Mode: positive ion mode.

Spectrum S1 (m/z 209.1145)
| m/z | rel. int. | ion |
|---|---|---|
| 209.115 | 100 | precursor |
| 149.060 | 52 | C9H9O2+ (C3H8O lost) |
| 105.037 | 19 |  |
| 105.019 | 8 |  |
| 153.084 | 6 |  |
| 99.046 | 5 |  |
| 133.097 | 4 |  |
| 191.129 | 3 |  |
| 104.982 | 3 |  |
| 167.142 | 3 |  |
| 127.081 | 3 |  |
| 190.132 | 3 |  |
| 127.059 | 3 |  |
| 164.111 | 3 |  |
| 191.057 | 3 |  |
| 151.100 | 3 |  |
| 123.080 | 2 | C8H11O+ (C4H6O2 lost) |
| 192.148 | 2 |  |
| 173.126 | 2 |  |
| 163.023 | 2 |  |
| 193.081 | 2 |  |
What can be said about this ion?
Best ion formula, uncertain: C12H17O3+. A better scan would help confirm this. Estimated probability 0.79. RT = 3.6 min.
Candidates for C12H16O3 [M+H]+, with the chance of each: 0.10 2-propan-2-yloxyethyl benzoate, CC(C)OCCOC(=O)c1ccccc1; 0.90 none of these

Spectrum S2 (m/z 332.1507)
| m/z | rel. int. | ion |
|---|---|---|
| 149.060 | 100 | C9H9O2+ |
| 313.141 | 15 |  |
| 251.173 | 12 |  |
| 145.020 | 10 |  |
| 312.195 | 9 |  |
| 113.059 | 9 | C6H9O2+ |
| 238.107 | 9 | C12H16NO4+ (C6H6O lost) |
| 241.116 | 9 |  |
| 105.032 | 8 | C7H5O+ |
| 208.079 | 8 |  |
| 237.133 | 8 |  |
| 295.178 | 8 |  |
| 126.080 | 7 |  |
| 123.001 | 7 |  |
| 163.055 | 7 | C13H7+ |
| 181.050 | 7 | C9H9O4+ |
| 315.198 | 7 |  |
| 144.108 | 7 |  |
| 314.164 | 7 |  |
| 279.177 | 6 |  |
| 150.063 | 6 |  |
| 314.192 | 6 |  |
| 240.165 | 6 |  |
| 165.051 | 5 |  |
| 299.172 | 5 |  |
| 202.088 | 5 | C12H12NO2+ |
| 298.181 | 5 |  |
| 247.058 | 5 | C13H11O5+ (C5H11N lost) |
What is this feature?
Best ion formula, uncertain: C18H22NO5+. A better scan would help confirm this. Estimated probability 0.81. RT = 3.4 min

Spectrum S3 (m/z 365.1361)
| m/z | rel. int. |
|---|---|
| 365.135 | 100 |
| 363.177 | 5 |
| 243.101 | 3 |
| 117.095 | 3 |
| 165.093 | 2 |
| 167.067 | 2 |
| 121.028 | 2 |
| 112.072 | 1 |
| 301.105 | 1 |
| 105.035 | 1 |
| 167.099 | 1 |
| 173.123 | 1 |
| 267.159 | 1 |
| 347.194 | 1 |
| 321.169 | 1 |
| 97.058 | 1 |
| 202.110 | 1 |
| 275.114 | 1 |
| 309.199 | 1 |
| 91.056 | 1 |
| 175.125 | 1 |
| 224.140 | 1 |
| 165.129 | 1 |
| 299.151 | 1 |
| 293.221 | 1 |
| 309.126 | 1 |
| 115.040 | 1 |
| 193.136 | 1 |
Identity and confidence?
Ion formula C20H22NaO5+; adduct and structure open. Another ion of the same compound would help confirm this. RT = 3.7 min

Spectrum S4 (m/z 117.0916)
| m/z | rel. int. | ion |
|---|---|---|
| 117.091 | 100 | precursor |
| 87.044 | 12 | C4H7O2+ (C2H6 lost) |
| 89.061 | 8 | C4H9O2+ (C2H4 lost) |
| 99.059 | 4 |  |
| 90.053 | 3 |  |
What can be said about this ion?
Likely formula C6H12O2 ([M+H]+, ion C6H13O2+). Estimated probability 0.75. RT = 3.4 min.
Candidates for C6H12O2 [M+H]+, with the chance of each: 0.25 ethyl butanoate, CCCC(=O)OCC; 0.10 1-hydroperoxy-3-methylcyclopentane, CC1CCC(OO)C1; 0.06 Ethyl isobutyrate, CCOC(=O)C(C)C; 0.59 none of these

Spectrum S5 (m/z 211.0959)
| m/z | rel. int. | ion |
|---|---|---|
| 149.060 | 100 | C9H9O2+ (C2H6O2 lost) |
| 105.032 | 20 | C7H5O+ benzoyl |
| 150.065 | 13 |  |
| 211.094 | 6 |  |
| 98.978 | 3 |  |
| 121.013 | 3 |  |
| 153.090 | 3 |  |
| 106.038 | 3 |  |
| 143.997 | 3 |  |
| 193.151 | 3 |  |
| 148.967 | 3 |  |
| 99.035 | 3 |  |
| 123.051 | 3 |  |
| 181.064 | 3 |  |
| 195.109 | 3 |  |
| 89.062 | 2 |  |
| 148.997 | 2 |  |
| 192.140 | 2 |  |
| 183.140 | 2 |  |
| 165.069 | 2 |  |
What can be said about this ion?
[M+H]+ of C11H14O4, probably 2-(2-Hydroxyethoxy)ethyl benzoate, O=C(OCCOCCO)c1ccccc1. Likely class: Benzene and substituted derivatives. A better scan would help confirm this. Estimated probability 0.77. RT = 3.6 min.
Candidates for C11H14O4 [M+H]+, with the chance of each: 0.77 2-(2-Hydroxyethoxy)ethyl benzoate, O=C(OCCOCCO)c1ccccc1; 0.23 none of these

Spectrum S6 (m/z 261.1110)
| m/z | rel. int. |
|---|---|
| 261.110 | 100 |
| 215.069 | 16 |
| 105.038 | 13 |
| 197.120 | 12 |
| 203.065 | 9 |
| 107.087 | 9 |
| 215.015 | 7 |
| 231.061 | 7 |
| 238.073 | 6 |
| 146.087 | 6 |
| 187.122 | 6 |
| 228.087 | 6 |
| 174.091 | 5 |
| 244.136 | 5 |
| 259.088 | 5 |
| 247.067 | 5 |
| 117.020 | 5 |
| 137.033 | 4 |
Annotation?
Best ion formula, uncertain: C13H18NaO4+. Another ion of the same compound would help confirm this. RT = 3.4 min

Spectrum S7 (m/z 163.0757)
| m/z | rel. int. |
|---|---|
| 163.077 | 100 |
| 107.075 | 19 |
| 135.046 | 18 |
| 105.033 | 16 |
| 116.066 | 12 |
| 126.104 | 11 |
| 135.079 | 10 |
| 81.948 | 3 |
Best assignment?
Best ion formula, uncertain: C10H11O2+. A better scan would help confirm this. RT = 3.4 min

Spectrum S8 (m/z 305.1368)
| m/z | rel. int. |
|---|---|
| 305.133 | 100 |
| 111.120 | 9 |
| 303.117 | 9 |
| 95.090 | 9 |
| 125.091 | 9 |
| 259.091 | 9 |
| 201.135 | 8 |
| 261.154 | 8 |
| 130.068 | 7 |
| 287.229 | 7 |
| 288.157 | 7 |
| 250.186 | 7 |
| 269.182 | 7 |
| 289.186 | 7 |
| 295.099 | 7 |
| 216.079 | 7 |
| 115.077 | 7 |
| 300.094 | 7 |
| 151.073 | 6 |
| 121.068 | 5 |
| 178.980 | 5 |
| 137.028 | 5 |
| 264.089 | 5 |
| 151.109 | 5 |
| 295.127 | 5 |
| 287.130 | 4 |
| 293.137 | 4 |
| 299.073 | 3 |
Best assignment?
Best ion formula, uncertain: C15H22NaO5+. The call may need more than this one scan. RT = 3.5 min

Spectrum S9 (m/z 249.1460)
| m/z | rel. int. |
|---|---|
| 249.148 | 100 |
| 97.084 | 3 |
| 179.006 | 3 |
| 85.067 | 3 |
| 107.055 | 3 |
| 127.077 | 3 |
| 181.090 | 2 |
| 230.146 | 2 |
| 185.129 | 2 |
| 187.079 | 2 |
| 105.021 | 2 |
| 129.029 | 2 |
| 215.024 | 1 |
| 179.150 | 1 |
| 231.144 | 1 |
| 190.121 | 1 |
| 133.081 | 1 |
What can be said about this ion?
Best ion formula, uncertain: C13H22NaO3+. Another ion of the same compound would help confirm this. RT = 3.5 min

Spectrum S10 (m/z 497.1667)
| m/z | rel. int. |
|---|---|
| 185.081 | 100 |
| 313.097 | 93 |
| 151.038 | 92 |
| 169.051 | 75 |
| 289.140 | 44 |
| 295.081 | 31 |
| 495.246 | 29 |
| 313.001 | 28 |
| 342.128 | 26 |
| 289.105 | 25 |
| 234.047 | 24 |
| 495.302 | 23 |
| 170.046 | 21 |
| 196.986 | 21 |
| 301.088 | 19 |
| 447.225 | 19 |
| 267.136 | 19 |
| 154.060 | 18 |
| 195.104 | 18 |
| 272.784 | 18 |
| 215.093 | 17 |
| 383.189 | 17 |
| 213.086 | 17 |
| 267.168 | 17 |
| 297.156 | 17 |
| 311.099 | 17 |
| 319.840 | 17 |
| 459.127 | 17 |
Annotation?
Best ion formula, uncertain: C23H29O12+. RT = 3.3 min

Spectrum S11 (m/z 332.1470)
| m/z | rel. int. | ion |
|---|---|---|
| 149.058 | 100 | C9H9O2+ |
| 313.202 | 20 |  |
| 255.100 | 12 | C16H15O3+ (C2H7NO2 lost) |
| 181.117 | 11 |  |
| 176.044 | 10 |  |
| 287.123 | 9 |  |
| 316.130 | 9 |  |
| 150.055 | 8 | C8H8NO2+ |
| 316.044 | 8 |  |
| 103.037 | 8 | C4H7O3+ |
| 111.080 | 7 | C7H11O+ |
| 163.117 | 7 |  |
| 152.070 | 7 | C8H10NO2+ |
| 168.049 | 7 |  |
| 177.074 | 7 | C7H13O5+ |
| 197.134 | 7 | C15H17+ |
| 299.144 | 6 |  |
| 203.118 | 6 |  |
| 253.181 | 6 |  |
| 315.120 | 6 | C18H19O5+ (NH3 lost) |
| 253.075 | 6 |  |
| 295.141 | 6 |  |
| 192.117 | 6 |  |
| 313.123 | 5 |  |
| 151.061 | 5 |  |
| 182.104 | 5 | C6H16NO5+ |
| 189.012 | 5 |  |
| 290.037 | 5 |  |
What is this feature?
Best ion formula, uncertain: C18H22NO5+. Estimated probability 0.54. RT = 3.4 min

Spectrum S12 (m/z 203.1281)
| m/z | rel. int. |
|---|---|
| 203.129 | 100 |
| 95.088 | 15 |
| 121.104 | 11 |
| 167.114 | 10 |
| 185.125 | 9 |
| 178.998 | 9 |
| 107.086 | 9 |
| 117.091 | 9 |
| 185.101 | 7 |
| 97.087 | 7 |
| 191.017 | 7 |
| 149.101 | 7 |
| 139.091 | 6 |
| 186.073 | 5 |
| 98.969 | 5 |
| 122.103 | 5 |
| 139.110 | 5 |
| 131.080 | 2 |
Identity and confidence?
Ion formula C10H19O4+; adduct and structure open. A better scan would help confirm this. RT = 3.5 min

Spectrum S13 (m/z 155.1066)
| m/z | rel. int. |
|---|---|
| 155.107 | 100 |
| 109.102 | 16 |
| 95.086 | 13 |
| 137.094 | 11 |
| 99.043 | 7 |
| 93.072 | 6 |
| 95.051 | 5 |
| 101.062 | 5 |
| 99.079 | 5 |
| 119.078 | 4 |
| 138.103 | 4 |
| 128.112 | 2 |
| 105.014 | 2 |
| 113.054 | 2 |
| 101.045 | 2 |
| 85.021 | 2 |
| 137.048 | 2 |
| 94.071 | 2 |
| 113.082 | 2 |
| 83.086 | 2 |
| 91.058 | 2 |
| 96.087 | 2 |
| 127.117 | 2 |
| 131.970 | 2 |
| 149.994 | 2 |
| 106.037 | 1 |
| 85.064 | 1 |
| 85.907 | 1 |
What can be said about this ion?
Ion formula C9H15O2+; adduct and structure open. RT = 3.6 min

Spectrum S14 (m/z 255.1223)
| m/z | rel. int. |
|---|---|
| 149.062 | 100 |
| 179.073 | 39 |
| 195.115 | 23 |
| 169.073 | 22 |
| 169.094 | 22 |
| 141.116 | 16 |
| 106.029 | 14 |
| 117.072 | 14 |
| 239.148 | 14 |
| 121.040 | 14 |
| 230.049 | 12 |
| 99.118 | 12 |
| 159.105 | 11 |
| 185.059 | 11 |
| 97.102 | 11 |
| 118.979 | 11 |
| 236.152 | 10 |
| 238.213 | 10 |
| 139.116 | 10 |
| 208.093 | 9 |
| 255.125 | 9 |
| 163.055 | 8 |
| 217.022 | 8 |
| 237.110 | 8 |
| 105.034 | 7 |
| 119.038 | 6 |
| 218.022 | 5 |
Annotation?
Ion formula C13H19O5+; adduct and structure open. A better scan would help confirm this. Some main peaks are unassigned, so the spectrum may be mixed. RT = 3.5 min

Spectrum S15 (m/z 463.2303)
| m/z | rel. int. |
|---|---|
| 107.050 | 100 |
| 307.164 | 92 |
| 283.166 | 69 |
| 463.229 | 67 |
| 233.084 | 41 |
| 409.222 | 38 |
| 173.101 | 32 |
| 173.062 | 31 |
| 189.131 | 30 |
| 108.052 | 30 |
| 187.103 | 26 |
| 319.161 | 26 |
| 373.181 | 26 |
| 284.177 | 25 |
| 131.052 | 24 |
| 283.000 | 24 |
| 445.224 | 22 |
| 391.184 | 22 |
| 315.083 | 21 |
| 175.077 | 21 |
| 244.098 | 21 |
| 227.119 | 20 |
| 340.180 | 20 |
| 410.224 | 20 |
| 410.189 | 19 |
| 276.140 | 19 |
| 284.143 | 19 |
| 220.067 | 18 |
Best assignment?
Precursor loses H2O to 445.224, C6H12O6 to 283.166. No confident formula. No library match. RT = 3.6 min

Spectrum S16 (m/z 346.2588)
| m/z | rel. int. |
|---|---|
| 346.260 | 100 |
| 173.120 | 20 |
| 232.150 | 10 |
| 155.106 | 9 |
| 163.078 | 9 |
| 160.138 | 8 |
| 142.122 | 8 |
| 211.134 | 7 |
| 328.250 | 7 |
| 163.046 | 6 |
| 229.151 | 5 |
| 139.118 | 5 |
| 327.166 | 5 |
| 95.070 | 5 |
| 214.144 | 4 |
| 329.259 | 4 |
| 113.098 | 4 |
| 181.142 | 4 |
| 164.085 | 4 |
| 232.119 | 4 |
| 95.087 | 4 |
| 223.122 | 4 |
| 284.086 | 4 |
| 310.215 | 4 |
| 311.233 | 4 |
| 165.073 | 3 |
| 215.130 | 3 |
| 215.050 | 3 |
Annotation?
Best ion formula, uncertain: C18H36NO5+. The call may need more than this one scan. RT = 3.6 min

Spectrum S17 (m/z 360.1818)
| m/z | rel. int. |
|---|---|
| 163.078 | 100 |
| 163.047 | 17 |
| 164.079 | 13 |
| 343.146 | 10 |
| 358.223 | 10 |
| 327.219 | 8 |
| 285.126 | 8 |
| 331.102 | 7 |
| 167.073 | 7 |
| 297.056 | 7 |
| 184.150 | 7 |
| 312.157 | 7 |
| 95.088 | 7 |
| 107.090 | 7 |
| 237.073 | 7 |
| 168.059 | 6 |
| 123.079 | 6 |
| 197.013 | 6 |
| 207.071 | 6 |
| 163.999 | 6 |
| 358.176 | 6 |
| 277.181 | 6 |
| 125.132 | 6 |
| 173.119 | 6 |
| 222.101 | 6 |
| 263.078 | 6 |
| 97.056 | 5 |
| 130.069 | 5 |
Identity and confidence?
Best ion formula, uncertain: C20H26NO5+. A better scan would help confirm this. Some main peaks are unassigned, so the spectrum may be mixed. RT = 3.4 min

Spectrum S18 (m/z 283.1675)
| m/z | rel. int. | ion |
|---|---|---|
| 107.048 | 100 | C7H7O+ |
| 283.168 | 88 | precursor |
| 189.127 | 35 | C13H17O+ (C6H6O lost) |
| 215.027 | 15 |  |
| 101.062 | 14 |  |
| 247.235 | 13 |  |
| 121.064 | 12 | C8H9O+ |
| 167.184 | 12 |  |
| 157.129 | 11 |  |
| 148.044 | 11 |  |
| 108.051 | 11 |  |
| 281.169 | 11 |  |
| 127.136 | 11 |  |
| 99.046 | 10 | C5H7O2+ |
| 153.123 | 10 |  |
| 189.090 | 10 | C12H13O2+ (C7H10 lost) |
| 199.070 | 10 |  |
| 265.253 | 10 |  |
| 163.111 | 10 | C11H15O+ |
| 236.186 | 9 |  |
| 257.072 | 8 |  |
| 178.174 | 8 |  |
| 220.076 | 8 |  |
| 265.149 | 8 |  |
| 93.070 | 8 | C7H9+ |
| 199.148 | 8 | C15H19+ (C4H4O2 lost) |
| 147.084 | 8 |  |
| 191.172 | 8 |  |
What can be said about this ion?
Best ion formula, uncertain: C19H23O2+. Estimated probability 0.59. RT = 3.7 min.
Candidates for C19H22O2 [M+H]+, with the chance of each: 0.06 4-[1-(4-hydroxyphenyl)-4-methylcyclohexyl]phenol, CC1CCC(c2ccc(O)cc2)(c2ccc(O)cc2)CC1; 0.05 4-[1-(4-hydroxyphenyl)-3-methylcyclohexyl]phenol, CC1CCCC(c2ccc(O)cc2)(c2ccc(O)cc2)C1; 0.89 none of these

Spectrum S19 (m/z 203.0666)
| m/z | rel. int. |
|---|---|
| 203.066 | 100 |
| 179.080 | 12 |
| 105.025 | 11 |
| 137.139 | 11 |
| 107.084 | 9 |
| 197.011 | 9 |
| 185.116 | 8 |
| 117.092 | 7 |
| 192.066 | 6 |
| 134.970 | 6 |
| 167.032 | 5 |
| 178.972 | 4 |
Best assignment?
Ion formula C10H12NaO3+; adduct and structure open. Another ion of the same compound would help confirm this. RT = 3.4 min

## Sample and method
Source given for the study: environmental samples
Mass spectrometer: maXis
Method: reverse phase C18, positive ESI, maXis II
Material: soil swab near human cadaver
Setting: temperate forest facility
Treatment: cadaver decomposition
Study: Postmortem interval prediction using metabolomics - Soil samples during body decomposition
